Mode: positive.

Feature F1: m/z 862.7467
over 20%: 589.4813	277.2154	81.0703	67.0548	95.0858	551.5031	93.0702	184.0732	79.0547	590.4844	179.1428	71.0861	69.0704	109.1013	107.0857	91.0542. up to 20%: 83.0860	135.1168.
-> Small ions: 135.1168 C10H15+, 109.1013 C8H13+, 107.0857 C8H11+, 95.0858 C7H11+, 93.0702 C7H9+, 91.0542 C7H7+, 83.0860 C6H11+, 81.0703 C6H9+, 79.0547 C6H7+, 71.0861 C5H11+, 69.0704 C5H9+, 67.0548 C5H7+. Commonly read as 91.0542 (benzyl or tropylium), though other structures fit. Elutes at 321 s.

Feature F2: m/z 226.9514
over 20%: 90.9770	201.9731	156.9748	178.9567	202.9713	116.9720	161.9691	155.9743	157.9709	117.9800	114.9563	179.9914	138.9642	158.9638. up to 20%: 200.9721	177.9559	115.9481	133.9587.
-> Likely inorganic or metal-containing ion. Confidence 0.65. Elutes at 337 s.

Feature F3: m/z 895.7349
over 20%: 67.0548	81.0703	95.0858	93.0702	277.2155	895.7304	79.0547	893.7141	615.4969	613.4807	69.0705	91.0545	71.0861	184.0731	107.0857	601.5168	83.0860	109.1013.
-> Small ions: 109.1013 C8H13+, 107.0857 C8H11+, 95.0858 C7H11+, 93.0702 C7H9+, 91.0545 C7H7+, 83.0860 C6H11+, 81.0703 C6H9+, 79.0547 C6H7+, 71.0861 C5H11+, 69.0705 C5H9+, 67.0548 C5H7+. Commonly read as 91.0545 (benzyl or tropylium), though other structures fit. Elutes at 322 s.

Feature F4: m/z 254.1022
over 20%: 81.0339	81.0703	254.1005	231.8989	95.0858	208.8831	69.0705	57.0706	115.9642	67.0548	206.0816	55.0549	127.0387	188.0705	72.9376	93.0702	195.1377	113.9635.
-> Small ions: 95.0858 C7H11+, 93.0702 C7H9+, 81.0703 C6H9+, 81.0339 C5H5O+, 69.0705 C5H9+, 67.0548 C5H7+, 57.0706 C4H9+, 55.0549 C4H7+. Elutes at 348 s.

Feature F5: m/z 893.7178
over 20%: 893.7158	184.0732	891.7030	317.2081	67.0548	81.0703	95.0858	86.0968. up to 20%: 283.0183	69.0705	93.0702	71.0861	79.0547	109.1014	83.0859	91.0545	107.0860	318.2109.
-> Small ions: 109.1014 C8H13+, 107.0860 C8H11+, 95.0858 C7H11+, 93.0702 C7H9+, 91.0545 C7H7+, 86.0968 C5H12N+, 83.0859 C6H11+, 81.0703 C6H9+, 79.0547 C6H7+, 71.0861 C5H11+, 69.0705 C5H9+, 67.0548 C5H7+. Commonly read as 91.0545 (benzyl or tropylium), though other structures fit. Elutes at 335 s.

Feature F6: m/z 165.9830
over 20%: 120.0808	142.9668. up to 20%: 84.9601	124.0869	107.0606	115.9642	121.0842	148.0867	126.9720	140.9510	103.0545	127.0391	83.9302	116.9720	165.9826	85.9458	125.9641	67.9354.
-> No annotation. Elutes at 341 s.

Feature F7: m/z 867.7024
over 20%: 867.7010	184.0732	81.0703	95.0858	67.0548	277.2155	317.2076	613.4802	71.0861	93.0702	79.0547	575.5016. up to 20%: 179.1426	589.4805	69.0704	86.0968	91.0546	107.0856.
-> Small ions: 107.0856 C8H11+, 95.0858 C7H11+, 93.0702 C7H9+, 91.0546 C7H7+, 86.0968 C5H12N+, 81.0703 C6H9+, 79.0547 C6H7+, 71.0861 C5H11+, 69.0704 C5H9+, 67.0548 C5H7+. Commonly read as 91.0546 (benzyl or tropylium), though other structures fit. Elutes at 316 s.

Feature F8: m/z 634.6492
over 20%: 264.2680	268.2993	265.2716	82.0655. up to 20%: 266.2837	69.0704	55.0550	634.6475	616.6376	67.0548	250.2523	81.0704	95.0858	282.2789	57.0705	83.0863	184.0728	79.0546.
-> Ion C42H84NO2+, likely [M+H]+ of C42H83NO2; structure open. Confidence 0.82. Elutes at 322 s.
Fragment ions: 55.0550 C4H7+; 57.0705 C4H9+; 67.0548 C5H7+; 69.0704 C5H9+; 79.0546 C6H7+; 81.0704 C6H9+; 82.0655 C5H8N+; 83.0863 C6H11+; 95.0858 C7H11+; 250.2523 C17H32N+; 264.2680 C18H34N+; 266.2837 C18H36N+; 268.2993 C18H38N+; 282.2789 C18H36NO+; 616.6376 C42H82NO+ (loss of H2O)
Candidates for C42H83NO2 [M+H]+, with the chance of each: N-[(2S,3R)-3-hydroxyoctadecan-2-yl]tetracos-15-enamide, CCCCCCCCC=CCCCCCCCCCCCCCC(=O)NC(C)C(O)CCCCCCCCCCCCCCC 0.15; CCCCCCCCC=CCCCCCCCCCCCCCC(=O)NCCCCCCCCCCCCCCCCCCO (in silico) 0.07; not listed 0.78

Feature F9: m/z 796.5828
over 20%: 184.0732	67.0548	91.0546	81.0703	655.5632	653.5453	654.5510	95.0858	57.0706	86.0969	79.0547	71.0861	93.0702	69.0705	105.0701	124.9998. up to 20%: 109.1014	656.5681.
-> Ion formula probably C45H83NO8P+. Class: Glycerophospholipids. Confidence 0.81. Elutes at 329 s.
Fragment ions: 57.0706 C4H9+; 67.0548 C5H7+; 69.0705 C5H9+; 71.0861 C5H11+; 79.0547 C6H7+; 81.0703 C6H9+; 86.0969 C5H12N+; 91.0546 C7H7+; 93.0702 C7H9+; 95.0858 C7H11+; 105.0701 C8H9+; 109.1014 C8H13+; 124.9998 C2H6O4P+; 184.0732 C5H15NO4P+

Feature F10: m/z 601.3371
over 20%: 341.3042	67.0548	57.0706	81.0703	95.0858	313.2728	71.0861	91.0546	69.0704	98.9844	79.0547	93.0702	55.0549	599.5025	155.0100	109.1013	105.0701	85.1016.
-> Likely the lipid LPI 18:0 (C27H53O12P, [M+H]+). Confidence 0.80. Elutes at 338 s.
Fragment ions: 55.0549 C4H7+; 57.0706 C4H9+; 67.0548 C5H7+; 69.0704 C5H9+; 71.0861 C5H11+; 79.0547 C6H7+; 81.0703 C6H9+; 85.1016 C6H13+; 91.0546 C7H7+; 93.0702 C7H9+; 95.0858 C7H11+; 98.9844 H4O4P+; 105.0701 C8H9+; 109.1013 C8H13+; 155.0100 C3H8O5P+; 313.2728 C19H37O3+; 341.3042 C21H41O3+

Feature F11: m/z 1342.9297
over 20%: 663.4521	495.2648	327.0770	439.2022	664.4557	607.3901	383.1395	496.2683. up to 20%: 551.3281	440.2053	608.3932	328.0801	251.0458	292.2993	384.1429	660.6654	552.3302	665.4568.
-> Ion formula probably C84H130NO8P2+. Class: Organic phosphoric acids and derivatives. This ion alone may not settle the call. Confidence 0.90. Elutes at 313 s.
Fragment ions: 251.0458 C5H17O7P2+; 292.2993 C20H38N+

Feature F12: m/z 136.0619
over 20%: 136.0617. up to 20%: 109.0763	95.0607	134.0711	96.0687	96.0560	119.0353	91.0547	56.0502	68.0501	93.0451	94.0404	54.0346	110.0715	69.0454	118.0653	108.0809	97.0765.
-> Composition C5H6N5+; not identified further. Elutes at 329 s.

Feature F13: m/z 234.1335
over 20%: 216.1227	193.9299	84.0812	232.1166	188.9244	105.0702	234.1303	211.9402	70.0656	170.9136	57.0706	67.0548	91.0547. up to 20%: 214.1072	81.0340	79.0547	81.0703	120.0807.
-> Ion formula probably C10H20NO5+. Confidence 0.65. Elutes at 347 s.
Fragment ions: 57.0706 C4H9+; 67.0548 C5H7+; 70.0656 C4H8N+; 79.0547 C6H7+; 81.0340 C5H5O+; 81.0703 C6H9+; 84.0812 C5H10N+; 91.0547 C7H7+; 105.0702 C8H9+; 120.0807 C8H10N+; 216.1227 C10H18NO4+ (loss of H2O)
Candidates for C10H19NO5 [M+H]+, with the chance of each: OCC1OC(O)C(N2CCCC2)C(O)C1O (in silico) 0.11; not listed 0.89

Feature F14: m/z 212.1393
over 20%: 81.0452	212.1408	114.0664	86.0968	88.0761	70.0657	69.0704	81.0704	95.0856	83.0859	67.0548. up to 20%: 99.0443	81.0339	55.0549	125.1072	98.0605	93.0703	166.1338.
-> Ion C10H18N3O2+, likely [M+H]+ of C10H17N3O2; structure open. Confidence 0.82. Elutes at 318 s.
Fragment ions: 55.0549 C4H7+; 67.0548 C5H7+; 69.0704 C5H9+; 70.0657 C4H8N+; 81.0339 C5H5O+; 81.0452 C4H5N2+; 81.0704 C6H9+; 83.0859 C6H11+; 86.0968 C5H12N+; 88.0761 C4H10NO+; 93.0703 C7H9+; 95.0856 C7H11+; 98.0605 C5H8NO+; 99.0443 C5H7O2+; 114.0664 C4H8N3O+ (loss of C6H10O); 125.1072 C7H13N2+ (loss of C3H5NO2); 166.1338 C9H16N3+ (loss of CH2O2); 212.1408 C10H18N3O2+ (precursor)
Candidates for C10H17N3O2 [M+H]+, with the chance of each: CCC(C)C(NCc1cnc[nH]1)C(=O)O (in silico) 0.15; not listed 0.85

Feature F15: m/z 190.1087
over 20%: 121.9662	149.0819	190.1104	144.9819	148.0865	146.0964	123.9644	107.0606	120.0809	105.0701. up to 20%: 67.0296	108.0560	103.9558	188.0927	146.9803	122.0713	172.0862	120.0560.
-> Composition C9H12N5+; not identified further. Confidence 0.92. Elutes at 329 s.
Fragment ions: 67.0296 C3H3N2+; 107.0606 C6H7N2+ (loss of C3H5N3); 108.0560 C5H6N3+ (loss of C4H6N2); 120.0560 C6H6N3+ (loss of C3H6N2); 122.0713 C6H8N3+ (loss of C3H4N2); 148.0865 C8H10N3+ (loss of CH2N2); 149.0819 C7H9N4+ (loss of C2H3N); 190.1104 C9H12N5+ (precursor)

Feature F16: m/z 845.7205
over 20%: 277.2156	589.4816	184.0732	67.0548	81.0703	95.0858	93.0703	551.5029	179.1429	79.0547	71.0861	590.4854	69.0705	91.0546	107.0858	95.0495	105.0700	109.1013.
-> Small ions: 109.1013 C8H13+, 107.0858 C8H11+, 105.0700 C8H9+, 95.0858 C7H11+, 95.0495 C6H7O+, 93.0703 C7H9+, 91.0546 C7H7+, 81.0703 C6H9+, 79.0547 C6H7+, 71.0861 C5H11+, 69.0705 C5H9+, 67.0548 C5H7+. Commonly read as 91.0546 (benzyl or tropylium), though other structures fit. Elutes at 322 s.

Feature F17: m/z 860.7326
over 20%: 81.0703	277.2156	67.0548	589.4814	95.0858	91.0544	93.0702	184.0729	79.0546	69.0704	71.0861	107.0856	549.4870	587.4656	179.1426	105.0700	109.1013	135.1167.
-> Small ions: 135.1167 C10H15+, 109.1013 C8H13+, 107.0856 C8H11+, 105.0700 C8H9+, 95.0858 C7H11+, 93.0702 C7H9+, 91.0544 C7H7+, 81.0703 C6H9+, 79.0546 C6H7+, 71.0861 C5H11+, 69.0704 C5H9+, 67.0548 C5H7+. Commonly read as 91.0544 (benzyl or tropylium), though other structures fit. Elutes at 310 s.

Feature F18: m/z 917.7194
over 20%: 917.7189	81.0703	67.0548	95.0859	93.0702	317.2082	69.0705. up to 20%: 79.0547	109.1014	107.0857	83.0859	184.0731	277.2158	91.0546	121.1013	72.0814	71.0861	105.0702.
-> Small ions: 121.1013 C9H13+, 109.1014 C8H13+, 107.0857 C8H11+, 105.0702 C8H9+, 95.0859 C7H11+, 93.0702 C7H9+, 91.0546 C7H7+, 83.0859 C6H11+, 81.0703 C6H9+, 79.0547 C6H7+, 72.0814 C4H10N+, 71.0861 C5H11+, 69.0705 C5H9+, 67.0548 C5H7+. Commonly read as 91.0546 (benzyl or tropylium), though other structures fit. Elutes at 325 s.

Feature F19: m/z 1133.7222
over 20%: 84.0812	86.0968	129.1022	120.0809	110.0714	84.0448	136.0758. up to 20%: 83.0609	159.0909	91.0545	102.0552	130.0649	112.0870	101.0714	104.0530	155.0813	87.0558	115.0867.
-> Small ions: 130.0649 C9H8N+, 120.0809 C8H10N+, 115.0867 C5H11N2O+, 112.0870 C5H10N3+, 110.0714 C5H8N3+, 102.0552 C4H8NO2+, 101.0714 C4H9N2O+, 91.0545 C7H7+, 87.0558 C3H7N2O+, 86.0968 C5H12N+, 84.0812 C5H10N+, 84.0448 C4H6NO+, 83.0609 C4H7N2+. Commonly read as 120.0809 (phenylalanine immonium), 110.0714 (histidine immonium), 84.0812 (lysine or pipecolate immonium), though other structures fit. Elutes at 346 s.

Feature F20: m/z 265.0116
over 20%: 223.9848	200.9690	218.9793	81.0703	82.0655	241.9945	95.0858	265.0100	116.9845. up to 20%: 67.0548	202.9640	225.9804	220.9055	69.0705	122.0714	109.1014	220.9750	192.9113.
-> Small ions: 82.0655 C5H8N+, 81.0703 C6H9+, 69.0705 C5H9+, 67.0548 C5H7+. Elutes at 344 s.

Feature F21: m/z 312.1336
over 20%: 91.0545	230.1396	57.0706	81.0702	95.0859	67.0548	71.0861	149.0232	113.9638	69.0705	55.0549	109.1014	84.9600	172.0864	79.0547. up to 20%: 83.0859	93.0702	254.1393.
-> Ion formula probably C17H18N3O3+. This spectrum alone may not be enough to confirm it. Confidence 0.80. Elutes at 346 s.
Fragment ions: 55.0549 C4H7+; 57.0706 C4H9+; 67.0548 C5H7+; 69.0705 C5H9+; 71.0861 C5H11+; 79.0547 C6H7+; 81.0702 C6H9+; 83.0859 C6H11+; 91.0545 C7H7+; 93.0702 C7H9+; 95.0859 C7H11+; 109.1014 C8H13+; 149.0232 C8H5O3+; 172.0864 C10H10N3+

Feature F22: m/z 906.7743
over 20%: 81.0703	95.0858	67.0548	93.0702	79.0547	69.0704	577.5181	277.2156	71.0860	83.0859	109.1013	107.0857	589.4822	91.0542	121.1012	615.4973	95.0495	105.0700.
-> Ion formula probably C55H104NO8+. Elutes at 317 s.
Fragment ions: 67.0548 C5H7+; 69.0704 C5H9+; 71.0860 C5H11+; 79.0547 C6H7+; 81.0703 C6H9+; 83.0859 C6H11+; 91.0542 C7H7+; 93.0702 C7H9+; 95.0495 C6H7O+; 95.0858 C7H11+; 105.0700 C8H9+; 107.0857 C8H11+; 109.1013 C8H13+; 121.1012 C9H13+; 277.2156 C18H29O2+; 577.5181 C37H69O4+; 589.4822 C37H65O5+

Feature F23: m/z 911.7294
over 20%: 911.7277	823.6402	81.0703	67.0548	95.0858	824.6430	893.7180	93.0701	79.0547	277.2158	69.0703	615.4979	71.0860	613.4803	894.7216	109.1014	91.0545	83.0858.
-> Ion formula probably C55H100NaO8+. Confidence 0.54. Elutes at 316 s.
Fragment ions: 67.0548 C5H7+; 69.0703 C5H9+; 71.0860 C5H11+; 79.0547 C6H7+; 81.0703 C6H9+; 83.0858 C6H11+; 91.0545 C7H7+; 93.0701 C7H9+; 95.0858 C7H11+; 109.1014 C8H13+; 277.2158 C18H29O2+; 613.4803 C37H66NaO5+; 823.6402 C50H88NaO7+ (loss of C5H12O); 893.7180 C55H98NaO7+ (loss of H2O); 911.7277 C55H100NaO8+ (precursor)

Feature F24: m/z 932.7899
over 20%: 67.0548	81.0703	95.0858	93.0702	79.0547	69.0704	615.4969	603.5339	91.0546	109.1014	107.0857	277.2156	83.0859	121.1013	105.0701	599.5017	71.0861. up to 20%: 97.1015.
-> Ion formula probably C57H106NO8+. Elutes at 321 s.
Fragment ions: 67.0548 C5H7+; 69.0704 C5H9+; 71.0861 C5H11+; 79.0547 C6H7+; 81.0703 C6H9+; 83.0859 C6H11+; 91.0546 C7H7+; 93.0702 C7H9+; 95.0858 C7H11+; 97.1015 C7H13+; 105.0701 C8H9+; 107.0857 C8H11+; 109.1014 C8H13+; 121.1013 C9H13+; 277.2156 C18H29O2+; 599.5017 C39H67O4+; 603.5339 C39H71O4+; 615.4969 C39H67O5+

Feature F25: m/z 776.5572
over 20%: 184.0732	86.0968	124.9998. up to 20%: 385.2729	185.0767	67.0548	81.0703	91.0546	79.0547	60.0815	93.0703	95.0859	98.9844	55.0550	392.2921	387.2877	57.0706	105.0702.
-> Ion formula probably C45H79NO7P+. Confidence 0.85. Elutes at 329 s.
Fragment ions: 60.0815 C3H10N+; 67.0548 C5H7+; 79.0547 C6H7+; 81.0703 C6H9+; 86.0968 C5H12N+; 91.0546 C7H7+; 93.0703 C7H9+; 95.0859 C7H11+; 98.9844 H4O4P+; 124.9998 C2H6O4P+; 184.0732 C5H15NO4P+

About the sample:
Acquired on: Q Exactive Plus
Method: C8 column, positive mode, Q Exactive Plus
Run type: blank
Data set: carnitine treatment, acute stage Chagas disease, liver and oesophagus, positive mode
